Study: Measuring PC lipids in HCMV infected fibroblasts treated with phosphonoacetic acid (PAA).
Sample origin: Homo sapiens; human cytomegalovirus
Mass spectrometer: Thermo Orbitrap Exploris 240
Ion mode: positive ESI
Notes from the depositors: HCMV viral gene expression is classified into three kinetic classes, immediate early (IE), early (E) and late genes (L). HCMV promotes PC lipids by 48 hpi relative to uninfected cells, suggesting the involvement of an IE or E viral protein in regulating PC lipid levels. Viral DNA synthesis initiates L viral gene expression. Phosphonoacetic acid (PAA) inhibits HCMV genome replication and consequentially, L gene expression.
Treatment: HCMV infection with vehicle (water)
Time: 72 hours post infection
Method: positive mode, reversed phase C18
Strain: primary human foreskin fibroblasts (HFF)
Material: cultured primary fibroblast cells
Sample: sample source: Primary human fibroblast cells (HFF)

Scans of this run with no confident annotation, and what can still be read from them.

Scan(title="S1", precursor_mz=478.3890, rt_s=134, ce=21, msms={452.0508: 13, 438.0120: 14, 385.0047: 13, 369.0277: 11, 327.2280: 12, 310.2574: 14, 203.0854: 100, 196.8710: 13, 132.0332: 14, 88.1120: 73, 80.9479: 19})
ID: Ion formula probably C29H52NO4+. A better scan would help confirm this.

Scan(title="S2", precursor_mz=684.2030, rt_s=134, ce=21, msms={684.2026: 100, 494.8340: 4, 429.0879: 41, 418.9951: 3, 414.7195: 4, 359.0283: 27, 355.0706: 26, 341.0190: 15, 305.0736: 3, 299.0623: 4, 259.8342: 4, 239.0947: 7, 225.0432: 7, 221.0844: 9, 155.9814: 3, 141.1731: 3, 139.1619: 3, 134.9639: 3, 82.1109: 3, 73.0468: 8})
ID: Reads as siloxane background ion. Estimated probability 0.95.

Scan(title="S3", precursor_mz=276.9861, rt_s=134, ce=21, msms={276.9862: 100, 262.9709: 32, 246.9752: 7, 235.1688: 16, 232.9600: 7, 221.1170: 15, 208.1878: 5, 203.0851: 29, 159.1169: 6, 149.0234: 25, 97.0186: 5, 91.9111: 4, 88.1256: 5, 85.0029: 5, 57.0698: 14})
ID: Reads as metal adduct ion. Estimated probability 0.59. The spectrum may be mixed.

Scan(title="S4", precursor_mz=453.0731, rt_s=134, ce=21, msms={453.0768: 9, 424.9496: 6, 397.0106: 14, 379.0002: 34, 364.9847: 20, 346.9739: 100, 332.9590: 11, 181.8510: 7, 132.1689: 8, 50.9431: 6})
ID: Reads as inorganic or metal-containing ion. Estimated probability 0.80.

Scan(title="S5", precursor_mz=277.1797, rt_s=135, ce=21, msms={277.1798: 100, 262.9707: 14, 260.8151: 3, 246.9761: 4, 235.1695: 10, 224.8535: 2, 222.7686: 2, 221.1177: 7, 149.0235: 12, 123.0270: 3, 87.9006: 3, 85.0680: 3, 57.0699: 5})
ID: Ion formula probably C17H25O3+. A better scan would help confirm this. Estimated probability 0.72.
Peak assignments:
57.0699 = C4H9+
149.0235 = C8H5O3+ (loss of C9H20)
221.1177 = C13H17O3+ (loss of C4H8)
235.1695 = C15H23O2+ (loss of C2H2O)
277.1798 = C17H25O3+ precursor

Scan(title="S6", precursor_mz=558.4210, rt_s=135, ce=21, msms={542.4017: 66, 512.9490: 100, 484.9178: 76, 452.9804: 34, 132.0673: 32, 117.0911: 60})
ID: The ion is C27H60NO10+. Much of the strong signal is not assigned to this ion.

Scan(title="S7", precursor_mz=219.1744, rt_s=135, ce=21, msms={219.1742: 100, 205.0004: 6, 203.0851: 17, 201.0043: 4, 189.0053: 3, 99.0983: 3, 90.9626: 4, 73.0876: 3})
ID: Ion formula probably C15H23O+. A better scan would help confirm this.

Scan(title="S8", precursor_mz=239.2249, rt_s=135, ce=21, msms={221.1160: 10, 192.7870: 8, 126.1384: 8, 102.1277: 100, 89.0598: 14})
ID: Unassigned.

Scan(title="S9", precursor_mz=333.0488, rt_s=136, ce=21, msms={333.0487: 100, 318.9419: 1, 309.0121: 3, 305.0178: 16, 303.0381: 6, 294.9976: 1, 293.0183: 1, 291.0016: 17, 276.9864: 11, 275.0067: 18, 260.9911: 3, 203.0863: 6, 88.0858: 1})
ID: Reads as metal adduct ion. Estimated probability 0.61.

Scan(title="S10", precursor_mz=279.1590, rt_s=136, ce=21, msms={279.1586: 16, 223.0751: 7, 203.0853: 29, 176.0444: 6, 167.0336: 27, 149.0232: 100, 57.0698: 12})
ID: Tentatively MEHP, CCCCC(CC)COC(=O)c1ccccc1C(=O)O (C16H22O4, [M+H]+). Likely class: Benzene and substituted derivatives. Estimated probability 0.65.
Peak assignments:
57.0698 = C4H9+
149.0232 = C8H5O3+ (loss of C8H18O)
167.0336 = C8H7O4+ (loss of C8H16)
279.1586 = C16H23O4+ precursor
Possible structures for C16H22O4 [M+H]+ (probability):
MEHP, CCCCC(CC)COC(=O)c1ccccc1C(=O)O, p=65%
Octyl hydrogen phthalate, CCCCCCCCOC(=O)c1ccccc1C(=O)O, p=4%
something else, p=31%

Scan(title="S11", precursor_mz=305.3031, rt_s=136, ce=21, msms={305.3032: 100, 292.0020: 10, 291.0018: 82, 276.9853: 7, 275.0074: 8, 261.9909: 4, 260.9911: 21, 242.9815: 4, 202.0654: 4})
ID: The ion is C21H38N+. The selected precursor is its M+1 isotope peak. The spectrum may be mixed.

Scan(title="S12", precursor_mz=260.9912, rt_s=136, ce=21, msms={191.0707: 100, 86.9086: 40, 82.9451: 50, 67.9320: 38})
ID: Reads as inorganic or metal-containing ion. Estimated probability 0.65. The spectrum may be mixed.

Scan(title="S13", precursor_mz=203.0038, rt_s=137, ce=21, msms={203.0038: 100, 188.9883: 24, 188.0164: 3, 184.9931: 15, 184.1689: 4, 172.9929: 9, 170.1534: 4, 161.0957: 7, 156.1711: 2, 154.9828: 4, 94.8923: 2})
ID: Neutral losses: H2O to 184.9931, CH2O to 172.9929. Candidate ion formulas, none certain: C7H8ClN2OS+, score 0.60; C6H8N2O2PS+, score 0.17. Top candidate: [M+H]+ of C7H7ClN2OS. Under C7H8ClN2OS+: assigned ions: 188.9883 C6H6ClN2OS+, 184.9931 C7H6ClN2S+, 172.9929 C6H6ClN2S+.

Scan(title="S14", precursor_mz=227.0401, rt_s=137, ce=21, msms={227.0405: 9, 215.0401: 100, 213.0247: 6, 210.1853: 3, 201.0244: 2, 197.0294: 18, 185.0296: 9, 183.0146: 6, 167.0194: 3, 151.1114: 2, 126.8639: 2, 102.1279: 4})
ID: Neutral losses: CH2O to 197.0294. Candidate ion formulas, none certain: C10H12ClN2S+, score 0.15.

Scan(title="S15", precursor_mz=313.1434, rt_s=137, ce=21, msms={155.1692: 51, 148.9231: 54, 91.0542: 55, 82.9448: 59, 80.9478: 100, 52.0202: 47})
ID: Ion formula probably C19H21O4+. A better scan would help confirm this. Much of the strong signal is not assigned to this ion.

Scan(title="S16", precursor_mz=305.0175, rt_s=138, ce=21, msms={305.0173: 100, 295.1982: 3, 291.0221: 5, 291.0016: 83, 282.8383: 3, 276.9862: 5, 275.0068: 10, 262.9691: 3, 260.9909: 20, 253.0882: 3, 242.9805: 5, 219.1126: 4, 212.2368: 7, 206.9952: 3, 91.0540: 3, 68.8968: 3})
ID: Reads as metal adduct ion. Estimated probability 0.82.
